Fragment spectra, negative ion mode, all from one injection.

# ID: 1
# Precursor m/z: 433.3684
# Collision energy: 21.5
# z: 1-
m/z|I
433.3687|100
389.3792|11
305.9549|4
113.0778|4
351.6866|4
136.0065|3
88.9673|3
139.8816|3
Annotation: Tentative composition C28H49O3-. Retention time: 2297 s.

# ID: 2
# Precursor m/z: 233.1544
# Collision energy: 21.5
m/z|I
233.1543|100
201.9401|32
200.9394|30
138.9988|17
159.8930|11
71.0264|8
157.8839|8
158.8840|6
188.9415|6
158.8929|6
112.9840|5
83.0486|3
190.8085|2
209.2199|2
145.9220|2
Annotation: Likely inorganic or metal-containing ion. The spectrum may be mixed. Retention time: 2225 s.

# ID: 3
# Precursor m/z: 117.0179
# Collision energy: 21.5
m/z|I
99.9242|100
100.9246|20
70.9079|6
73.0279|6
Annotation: Likely inorganic or metal-containing ion. The spectrum may be mixed. Retention time: 2452 s.

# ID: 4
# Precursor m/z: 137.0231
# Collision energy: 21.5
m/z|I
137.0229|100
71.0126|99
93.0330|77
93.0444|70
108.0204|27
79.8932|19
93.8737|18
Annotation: Mass differences fit CO2 to 93.0330. The spectrum may be mixed. Retention time: 2292 s.

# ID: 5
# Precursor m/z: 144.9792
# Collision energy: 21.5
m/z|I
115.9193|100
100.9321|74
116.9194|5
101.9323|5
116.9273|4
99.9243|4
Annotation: Likely inorganic or metal-containing ion. The spectrum may be mixed. Retention time: 2319 s.

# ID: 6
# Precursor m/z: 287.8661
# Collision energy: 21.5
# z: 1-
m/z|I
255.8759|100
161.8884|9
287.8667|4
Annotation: Likely inorganic or metal-containing ion. Retention time: 2297 s.

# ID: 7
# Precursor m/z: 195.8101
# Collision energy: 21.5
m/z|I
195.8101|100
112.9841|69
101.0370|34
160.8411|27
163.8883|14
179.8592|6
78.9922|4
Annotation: Likely inorganic or metal-containing ion. Retention time: 2296 s.

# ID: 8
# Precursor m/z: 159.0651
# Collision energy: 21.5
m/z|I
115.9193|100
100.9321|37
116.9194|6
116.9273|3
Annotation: Likely inorganic or metal-containing ion. The spectrum may be mixed. Retention time: 2382 s.

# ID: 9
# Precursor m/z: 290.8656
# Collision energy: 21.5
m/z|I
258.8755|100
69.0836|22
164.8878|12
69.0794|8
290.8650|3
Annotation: Likely inorganic or metal-containing ion. A better scan would help confirm this. Retention time: 2298 s.

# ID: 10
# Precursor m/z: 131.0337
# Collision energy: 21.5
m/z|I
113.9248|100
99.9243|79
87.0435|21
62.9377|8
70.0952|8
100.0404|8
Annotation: No annotation. The spectrum may be mixed. Retention time: 2404 s.

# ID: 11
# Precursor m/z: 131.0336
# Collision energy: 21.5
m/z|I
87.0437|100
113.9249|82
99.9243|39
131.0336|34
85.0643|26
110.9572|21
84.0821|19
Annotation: Mass differences fit CO2 to 87.0437. The spectrum may be mixed. Retention time: 2218 s.

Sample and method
Sample origin: Solanum lycopersicum
Instrument: Thermo Q Exactive Plus Orbitrap
Study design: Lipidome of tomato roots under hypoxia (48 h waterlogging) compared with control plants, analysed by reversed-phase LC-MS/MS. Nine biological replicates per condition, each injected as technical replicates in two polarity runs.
This injection: treatment: control (no waterlogging); extract: isopropanol/chloroform/methanol lipid extraction; material: roots; method: C30 reversed phase, negative mode; strain: Moneymaker
Data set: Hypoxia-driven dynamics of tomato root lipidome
